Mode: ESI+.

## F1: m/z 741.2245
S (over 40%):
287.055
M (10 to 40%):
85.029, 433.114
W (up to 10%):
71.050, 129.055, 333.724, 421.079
Tentatively CC1OC(Oc2c(-c3ccc(O)cc3)oc3cc(OC4OC(CO)C(O)C(O)C4OC4OC(C)C(O)C(O)C4O)cc(O)c3c2=O)C(O)C(O)C1O or a related isomer (C33H40O19, [M+H]+). Class: Flavonoids. Confidence 0.53. Eluted at 3.6 min.
Candidates for C33H40O19 [M+H]+, with the chance of each: Kaempferol-3-Glucoside-2''-Rhamnoside-7-Rhamnoside, CC1OC(Oc2cc(O)c3c(=O)c(OC4OC(CO)C(O)C(O)C4OC4OC(C)C(O)C(O)C4O)c(-c4ccc(O)cc4)oc3c2)C(O)C(O)C1O: 0.16; CC1OC(Oc2cc(O)c3c(=O)c(OC4OC(C)C(O)C(O)C4OC4OC(CO)C(O)C(O)C4O)c(-c4ccc(O)cc4)oc3c2)C(O)C(O)C1O: 0.10; CC1OC(Oc2c(-c3ccc(O)cc3)oc3cc(OC4OC(CO)C(O)C(O)C4OC4OC(C)C(O)C(O)C4O)cc(O)c3c2=O)C(O)C(O)C1O: 0.09; CC1OC(Oc2cc(O)c3c(=O)c(OC4OC(C)C(OC5OC(CO)C(O)C(O)C5O)C(O)C4O)c(-c4ccc(O)cc4)oc3c2)C(O)C(O)C1O: 0.08; not listed: 0.57
Annotated peaks: m/z 71.050 C4H7O+; m/z 85.029 C4H5O2+; m/z 129.055 C6H9O3+; m/z 287.055 C15H11O6+; m/z 433.114 C21H21O10+

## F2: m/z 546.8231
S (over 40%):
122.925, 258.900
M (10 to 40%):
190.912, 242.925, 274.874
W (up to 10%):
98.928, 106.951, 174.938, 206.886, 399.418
Likely inorganic or metal-containing ion. Confidence 0.80. Eluted at 1.8 min.

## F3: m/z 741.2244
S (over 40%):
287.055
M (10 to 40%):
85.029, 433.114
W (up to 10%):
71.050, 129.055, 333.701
Tentatively CC1OC(Oc2c(-c3ccc(O)cc3)oc3cc(OC4OC(CO)C(O)C(O)C4OC4OC(C)C(O)C(O)C4O)cc(O)c3c2=O)C(O)C(O)C1O or a related isomer (C33H40O19, [M+H]+). Class: Flavonoids. Confidence 0.53. Eluted at 3.6 min.
Candidates for C33H40O19 [M+H]+, with the chance of each: Kaempferol-3-Glucoside-2''-Rhamnoside-7-Rhamnoside, CC1OC(Oc2cc(O)c3c(=O)c(OC4OC(CO)C(O)C(O)C4OC4OC(C)C(O)C(O)C4O)c(-c4ccc(O)cc4)oc3c2)C(O)C(O)C1O: 0.16; CC1OC(Oc2cc(O)c3c(=O)c(OC4OC(C)C(O)C(O)C4OC4OC(CO)C(O)C(O)C4O)c(-c4ccc(O)cc4)oc3c2)C(O)C(O)C1O: 0.10; CC1OC(Oc2c(-c3ccc(O)cc3)oc3cc(OC4OC(CO)C(O)C(O)C4OC4OC(C)C(O)C(O)C4O)cc(O)c3c2=O)C(O)C(O)C1O: 0.09; CC1OC(Oc2cc(O)c3c(=O)c(OC4OC(C)C(OC5OC(CO)C(O)C(O)C5O)C(O)C4O)c(-c4ccc(O)cc4)oc3c2)C(O)C(O)C1O: 0.08; not listed: 0.57
Annotated peaks: m/z 71.050 C4H7O+; m/z 85.029 C4H5O2+; m/z 287.055 C15H11O6+; m/z 433.114 C21H21O10+

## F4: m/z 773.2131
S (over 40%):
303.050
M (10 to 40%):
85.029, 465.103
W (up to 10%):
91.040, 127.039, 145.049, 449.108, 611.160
C33H41O21+; most likely C33H40O21 as [M+H]+. No structure assigned. Class: Flavonoids. Confidence 0.98. Eluted at 3.7 min.
Candidates for C33H40O21 [M+H]+, with the chance of each: CC1OC(OC2C(Oc3c(-c4ccc(O)c(O)c4)oc4cc(OC5OC(CO)C(O)C(O)C5O)cc(O)c4c3=O)OC(CO)C(O)C2O)C(O)C(O)C1O: 0.08; CC1OC(OCC2OC(Oc3c(-c4ccc(O)cc4)oc4cc(O)c(OC5OC(CO)C(O)C(O)C5O)c(O)c4c3=O)C(O)C(O)C2O)C(O)C(O)C1O: 0.04; CC1OC(OCC2OC(Oc3cc(O)c4c(=O)c(OC5OC(CO)C(O)C(O)C5O)c(-c5ccc(O)c(O)c5)oc4c3)C(O)C(O)C2O)C(O)C(O)C1O: 0.03; not listed: 0.85
Annotated peaks: m/z 85.029 C4H5O2+; m/z 303.050 C15H11O7+; m/z 465.103 C21H21O12+; m/z 611.160 C27H31O16+ (C6H10O5 lost)

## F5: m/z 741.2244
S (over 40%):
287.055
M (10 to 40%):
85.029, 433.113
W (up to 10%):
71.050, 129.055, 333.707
Tentatively CC1OC(Oc2c(-c3ccc(O)cc3)oc3cc(OC4OC(CO)C(O)C(O)C4OC4OC(C)C(O)C(O)C4O)cc(O)c3c2=O)C(O)C(O)C1O or a related isomer (C33H40O19, [M+H]+). Class: Flavonoids. Confidence 0.53. Eluted at 3.6 min.
Candidates for C33H40O19 [M+H]+, with the chance of each: Kaempferol-3-Glucoside-2''-Rhamnoside-7-Rhamnoside, CC1OC(Oc2cc(O)c3c(=O)c(OC4OC(CO)C(O)C(O)C4OC4OC(C)C(O)C(O)C4O)c(-c4ccc(O)cc4)oc3c2)C(O)C(O)C1O: 0.16; CC1OC(Oc2cc(O)c3c(=O)c(OC4OC(C)C(O)C(O)C4OC4OC(CO)C(O)C(O)C4O)c(-c4ccc(O)cc4)oc3c2)C(O)C(O)C1O: 0.10; CC1OC(Oc2c(-c3ccc(O)cc3)oc3cc(OC4OC(CO)C(O)C(O)C4OC4OC(C)C(O)C(O)C4O)cc(O)c3c2=O)C(O)C(O)C1O: 0.09; CC1OC(Oc2cc(O)c3c(=O)c(OC4OC(C)C(OC5OC(CO)C(O)C(O)C5O)C(O)C4O)c(-c4ccc(O)cc4)oc3c2)C(O)C(O)C1O: 0.08; not listed: 0.57
Annotated peaks: m/z 71.050 C4H7O+; m/z 85.029 C4H5O2+; m/z 129.055 C6H9O3+; m/z 287.055 C15H11O6+; m/z 433.113 C21H21O10+

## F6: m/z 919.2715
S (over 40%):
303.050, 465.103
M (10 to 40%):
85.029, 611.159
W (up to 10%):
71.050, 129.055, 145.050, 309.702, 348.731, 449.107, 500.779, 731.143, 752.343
Tentatively CC1OC(OCC2OC(OC3C(Oc4c(-c5ccc(O)c(O)c5)oc5cc(OC6OC(C)C(O)C(O)C6O)cc(O)c5c4=O)OC(CO)C(O)C3O)C(O)C(O)C2O)C(O)C(O)C1O or a related isomer (C39H50O25, [M+H]+). Class: Flavonoids. Confidence 0.53. Eluted at 3.7 min.
Candidates for C39H50O25 [M+H]+, with the chance of each: CC1OC(OCC2OC(Oc3c(-c4ccc(O)c(O)c4)oc4cc(OC5OC(CO)C(O)C(O)C5O)cc(O)c4c3=O)C(OC3OC(C)C(O)C(O)C3O)C(O)C2O)C(O)C(O)C1O: 0.24; Quercetin 3-(glucosyl-(1->4)-rhamnoside) 7-rutinoside, CC1OC(OCC2OC(Oc3cc(O)c4c(=O)c(OC5OC(C)C(OC6OC(CO)C(O)C(O)C6O)C(O)C5O)c(-c5ccc(O)c(O)c5)oc4c3)C(O)C(O)C2O)C(O)C(O)C1O: 0.14; CC1OC(OCC2OC(OC3C(Oc4c(-c5ccc(O)c(O)c5)oc5cc(OC6OC(C)C(O)C(O)C6O)cc(O)c5c4=O)OC(CO)C(O)C3O)C(O)C(O)C2O)C(O)C(O)C1O: 0.06; not listed: 0.56
Annotated peaks: m/z 71.050 C4H7O+; m/z 85.029 C4H5O2+; m/z 145.050 C6H9O4+; m/z 303.050 C15H11O7+; m/z 449.107 C21H21O11+; m/z 465.103 C21H21O12+; m/z 611.159 C27H31O16+

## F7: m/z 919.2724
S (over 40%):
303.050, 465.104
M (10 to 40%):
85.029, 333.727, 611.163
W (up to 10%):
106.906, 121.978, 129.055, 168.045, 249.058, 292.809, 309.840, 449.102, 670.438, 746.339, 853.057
Tentatively CC1OC(OCC2OC(OC3C(Oc4c(-c5ccc(O)c(O)c5)oc5cc(OC6OC(C)C(O)C(O)C6O)cc(O)c5c4=O)OC(CO)C(O)C3O)C(O)C(O)C2O)C(O)C(O)C1O or a related isomer (C39H50O25, [M+H]+). Class: Flavonoids. Confidence 0.52. Eluted at 2.0 min.
Candidates for C39H50O25 [M+H]+, with the chance of each: CC1OC(OCC2OC(Oc3c(-c4ccc(O)c(O)c4)oc4cc(OC5OC(CO)C(O)C(O)C5O)cc(O)c4c3=O)C(OC3OC(C)C(O)C(O)C3O)C(O)C2O)C(O)C(O)C1O: 0.24; Quercetin 3-(glucosyl-(1->4)-rhamnoside) 7-rutinoside, CC1OC(OCC2OC(Oc3cc(O)c4c(=O)c(OC5OC(C)C(OC6OC(CO)C(O)C(O)C6O)C(O)C5O)c(-c5ccc(O)c(O)c5)oc4c3)C(O)C(O)C2O)C(O)C(O)C1O: 0.14; CC1OC(OCC2OC(OC3C(Oc4c(-c5ccc(O)c(O)c5)oc5cc(OC6OC(C)C(O)C(O)C6O)cc(O)c5c4=O)OC(CO)C(O)C3O)C(O)C(O)C2O)C(O)C(O)C1O: 0.06; not listed: 0.56
Annotated peaks: m/z 85.029 C4H5O2+; m/z 129.055 C6H9O3+; m/z 303.050 C15H11O7+; m/z 449.102 C28H17O6+; m/z 465.104 C21H21O12+; m/z 611.163 C27H31O16+

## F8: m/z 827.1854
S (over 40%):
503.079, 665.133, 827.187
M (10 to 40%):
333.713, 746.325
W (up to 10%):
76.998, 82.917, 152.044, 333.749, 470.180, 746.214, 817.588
Tentative composition C33H40NaO23+. Confidence 0.68. Eluted at 3.5 min.
Candidates for C33H40O23 [M+Na]+, with the chance of each: O=c1c(OC2OC(CO)C(O)C(O)C2O)c(-c2ccc(O)c(O)c2)oc2cc(OC3OC(CO)C(O)C(O)C3O)cc(OOC3OC(CO)C(O)C(O)C3O)c12: 0.11; not listed: 0.89
Annotated peaks: m/z 503.079 C21H20NaO13+; m/z 665.133 C27H30NaO18+ (C6H10O5 lost); m/z 827.187 C33H40NaO23+ precursor

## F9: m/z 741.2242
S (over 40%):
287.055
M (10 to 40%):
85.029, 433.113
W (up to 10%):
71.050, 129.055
Tentatively CC1OC(Oc2c(-c3ccc(O)cc3)oc3cc(OC4OC(CO)C(O)C(O)C4OC4OC(C)C(O)C(O)C4O)cc(O)c3c2=O)C(O)C(O)C1O or a related isomer (C33H40O19, [M+H]+). Class: Flavonoids. Confidence 0.53. Eluted at 3.6 min.
Candidates for C33H40O19 [M+H]+, with the chance of each: Kaempferol-3-Glucoside-2''-Rhamnoside-7-Rhamnoside, CC1OC(Oc2cc(O)c3c(=O)c(OC4OC(CO)C(O)C(O)C4OC4OC(C)C(O)C(O)C4O)c(-c4ccc(O)cc4)oc3c2)C(O)C(O)C1O: 0.16; CC1OC(Oc2cc(O)c3c(=O)c(OC4OC(C)C(O)C(O)C4OC4OC(CO)C(O)C(O)C4O)c(-c4ccc(O)cc4)oc3c2)C(O)C(O)C1O: 0.10; CC1OC(Oc2c(-c3ccc(O)cc3)oc3cc(OC4OC(CO)C(O)C(O)C4OC4OC(C)C(O)C(O)C4O)cc(O)c3c2=O)C(O)C(O)C1O: 0.09; CC1OC(Oc2cc(O)c3c(=O)c(OC4OC(C)C(OC5OC(CO)C(O)C(O)C5O)C(O)C4O)c(-c4ccc(O)cc4)oc3c2)C(O)C(O)C1O: 0.08; not listed: 0.57
Annotated peaks: m/z 71.050 C4H7O+; m/z 85.029 C4H5O2+; m/z 129.055 C6H9O3+; m/z 287.055 C15H11O6+; m/z 433.113 C21H21O10+

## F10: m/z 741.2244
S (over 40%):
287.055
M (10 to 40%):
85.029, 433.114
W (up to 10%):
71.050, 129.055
Tentatively CC1OC(Oc2c(-c3ccc(O)cc3)oc3cc(OC4OC(CO)C(O)C(O)C4OC4OC(C)C(O)C(O)C4O)cc(O)c3c2=O)C(O)C(O)C1O or a related isomer (C33H40O19, [M+H]+). Class: Flavonoids. Confidence 0.53. Eluted at 3.6 min.
Candidates for C33H40O19 [M+H]+, with the chance of each: Kaempferol-3-Glucoside-2''-Rhamnoside-7-Rhamnoside, CC1OC(Oc2cc(O)c3c(=O)c(OC4OC(CO)C(O)C(O)C4OC4OC(C)C(O)C(O)C4O)c(-c4ccc(O)cc4)oc3c2)C(O)C(O)C1O: 0.16; CC1OC(Oc2cc(O)c3c(=O)c(OC4OC(C)C(O)C(O)C4OC4OC(CO)C(O)C(O)C4O)c(-c4ccc(O)cc4)oc3c2)C(O)C(O)C1O: 0.10; CC1OC(Oc2c(-c3ccc(O)cc3)oc3cc(OC4OC(CO)C(O)C(O)C4OC4OC(C)C(O)C(O)C4O)cc(O)c3c2=O)C(O)C(O)C1O: 0.09; CC1OC(Oc2cc(O)c3c(=O)c(OC4OC(C)C(OC5OC(CO)C(O)C(O)C5O)C(O)C4O)c(-c4ccc(O)cc4)oc3c2)C(O)C(O)C1O: 0.08; not listed: 0.57
Annotated peaks: m/z 71.050 C4H7O+; m/z 85.029 C4H5O2+; m/z 129.055 C6H9O3+; m/z 287.055 C15H11O6+; m/z 433.114 C21H21O10+

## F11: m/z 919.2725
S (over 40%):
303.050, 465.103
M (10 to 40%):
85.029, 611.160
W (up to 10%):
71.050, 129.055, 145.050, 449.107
Tentatively CC1OC(OCC2OC(OC3C(Oc4c(-c5ccc(O)c(O)c5)oc5cc(OC6OC(C)C(O)C(O)C6O)cc(O)c5c4=O)OC(CO)C(O)C3O)C(O)C(O)C2O)C(O)C(O)C1O or a related isomer (C39H50O25, [M+H]+). Class: Flavonoids. Confidence 0.53. Eluted at 3.6 min.
Candidates for C39H50O25 [M+H]+, with the chance of each: CC1OC(OCC2OC(Oc3c(-c4ccc(O)c(O)c4)oc4cc(OC5OC(CO)C(O)C(O)C5O)cc(O)c4c3=O)C(OC3OC(C)C(O)C(O)C3O)C(O)C2O)C(O)C(O)C1O: 0.24; Quercetin 3-(glucosyl-(1->4)-rhamnoside) 7-rutinoside, CC1OC(OCC2OC(Oc3cc(O)c4c(=O)c(OC5OC(C)C(OC6OC(CO)C(O)C(O)C6O)C(O)C5O)c(-c5ccc(O)c(O)c5)oc4c3)C(O)C(O)C2O)C(O)C(O)C1O: 0.14; CC1OC(OCC2OC(OC3C(Oc4c(-c5ccc(O)c(O)c5)oc5cc(OC6OC(C)C(O)C(O)C6O)cc(O)c5c4=O)OC(CO)C(O)C3O)C(O)C(O)C2O)C(O)C(O)C1O: 0.06; not listed: 0.56
Annotated peaks: m/z 71.050 C4H7O+; m/z 85.029 C4H5O2+; m/z 129.055 C6H9O3+; m/z 303.050 C15H11O7+; m/z 449.107 C21H21O11+; m/z 465.103 C21H21O12+; m/z 611.160 C27H31O16+

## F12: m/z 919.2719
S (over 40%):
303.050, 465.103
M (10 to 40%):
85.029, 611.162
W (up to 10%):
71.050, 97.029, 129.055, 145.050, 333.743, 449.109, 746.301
Tentatively CC1OC(OCC2OC(OC3C(Oc4c(-c5ccc(O)c(O)c5)oc5cc(OC6OC(C)C(O)C(O)C6O)cc(O)c5c4=O)OC(CO)C(O)C3O)C(O)C(O)C2O)C(O)C(O)C1O or a related isomer (C39H50O25, [M+H]+). Class: Flavonoids. Confidence 0.53. Eluted at 2.0 min.
Candidates for C39H50O25 [M+H]+, with the chance of each: CC1OC(OCC2OC(Oc3c(-c4ccc(O)c(O)c4)oc4cc(OC5OC(CO)C(O)C(O)C5O)cc(O)c4c3=O)C(OC3OC(C)C(O)C(O)C3O)C(O)C2O)C(O)C(O)C1O: 0.24; Quercetin 3-(glucosyl-(1->4)-rhamnoside) 7-rutinoside, CC1OC(OCC2OC(Oc3cc(O)c4c(=O)c(OC5OC(C)C(OC6OC(CO)C(O)C(O)C6O)C(O)C5O)c(-c5ccc(O)c(O)c5)oc4c3)C(O)C(O)C2O)C(O)C(O)C1O: 0.14; CC1OC(OCC2OC(OC3C(Oc4c(-c5ccc(O)c(O)c5)oc5cc(OC6OC(C)C(O)C(O)C6O)cc(O)c5c4=O)OC(CO)C(O)C3O)C(O)C(O)C2O)C(O)C(O)C1O: 0.06; not listed: 0.56
Annotated peaks: m/z 71.050 C4H7O+; m/z 85.029 C4H5O2+; m/z 303.050 C15H11O7+; m/z 449.109 C21H21O11+; m/z 465.103 C21H21O12+; m/z 611.162 C27H31O16+

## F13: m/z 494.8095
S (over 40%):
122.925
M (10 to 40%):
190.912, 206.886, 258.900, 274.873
Likely inorganic or metal-containing ion. Confidence 0.80. Eluted at 1.8 min.

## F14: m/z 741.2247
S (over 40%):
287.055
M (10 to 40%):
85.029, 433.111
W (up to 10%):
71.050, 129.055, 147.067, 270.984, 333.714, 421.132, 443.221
Tentatively CC1OC(Oc2c(-c3ccc(O)cc3)oc3cc(OC4OC(CO)C(O)C(O)C4OC4OC(C)C(O)C(O)C4O)cc(O)c3c2=O)C(O)C(O)C1O or a related isomer (C33H40O19, [M+H]+). Class: Flavonoids. Confidence 0.53. Eluted at 3.6 min.
Candidates for C33H40O19 [M+H]+, with the chance of each: Kaempferol-3-Glucoside-2''-Rhamnoside-7-Rhamnoside, CC1OC(Oc2cc(O)c3c(=O)c(OC4OC(CO)C(O)C(O)C4OC4OC(C)C(O)C(O)C4O)c(-c4ccc(O)cc4)oc3c2)C(O)C(O)C1O: 0.16; CC1OC(Oc2cc(O)c3c(=O)c(OC4OC(C)C(O)C(O)C4OC4OC(CO)C(O)C(O)C4O)c(-c4ccc(O)cc4)oc3c2)C(O)C(O)C1O: 0.10; CC1OC(Oc2c(-c3ccc(O)cc3)oc3cc(OC4OC(CO)C(O)C(O)C4OC4OC(C)C(O)C(O)C4O)cc(O)c3c2=O)C(O)C(O)C1O: 0.09; CC1OC(Oc2cc(O)c3c(=O)c(OC4OC(C)C(OC5OC(CO)C(O)C(O)C5O)C(O)C4O)c(-c4ccc(O)cc4)oc3c2)C(O)C(O)C1O: 0.08; not listed: 0.57
Annotated peaks: m/z 71.050 C4H7O+; m/z 85.029 C4H5O2+; m/z 129.055 C6H9O3+; m/z 287.055 C15H11O6+; m/z 433.111 C21H21O10+

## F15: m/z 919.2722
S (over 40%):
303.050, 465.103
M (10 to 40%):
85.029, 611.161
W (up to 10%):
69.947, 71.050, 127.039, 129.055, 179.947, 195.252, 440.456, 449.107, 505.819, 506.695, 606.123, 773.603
Tentatively CC1OC(OCC2OC(OC3C(Oc4c(-c5ccc(O)c(O)c5)oc5cc(OC6OC(C)C(O)C(O)C6O)cc(O)c5c4=O)OC(CO)C(O)C3O)C(O)C(O)C2O)C(O)C(O)C1O or a related isomer (C39H50O25, [M+H]+). Class: Flavonoids. Confidence 0.53. Eluted at 2.0 min.
Candidates for C39H50O25 [M+H]+, with the chance of each: CC1OC(OCC2OC(Oc3c(-c4ccc(O)c(O)c4)oc4cc(OC5OC(CO)C(O)C(O)C5O)cc(O)c4c3=O)C(OC3OC(C)C(O)C(O)C3O)C(O)C2O)C(O)C(O)C1O: 0.24; Quercetin 3-(glucosyl-(1->4)-rhamnoside) 7-rutinoside, CC1OC(OCC2OC(Oc3cc(O)c4c(=O)c(OC5OC(C)C(OC6OC(CO)C(O)C(O)C6O)C(O)C5O)c(-c5ccc(O)c(O)c5)oc4c3)C(O)C(O)C2O)C(O)C(O)C1O: 0.14; CC1OC(OCC2OC(OC3C(Oc4c(-c5ccc(O)c(O)c5)oc5cc(OC6OC(C)C(O)C(O)C6O)cc(O)c5c4=O)OC(CO)C(O)C3O)C(O)C(O)C2O)C(O)C(O)C1O: 0.06; not listed: 0.56
Annotated peaks: m/z 71.050 C4H7O+; m/z 85.029 C4H5O2+; m/z 127.039 C6H7O3+; m/z 129.055 C6H9O3+; m/z 303.050 C15H11O7+; m/z 449.107 C21H21O11+; m/z 465.103 C21H21O12+; m/z 611.161 C27H31O16+

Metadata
Source: Melilotus officinalis
MS platform: Orbitrap Fusion
Setting: botanical garden, adult live plants
Material: flower
Dataset: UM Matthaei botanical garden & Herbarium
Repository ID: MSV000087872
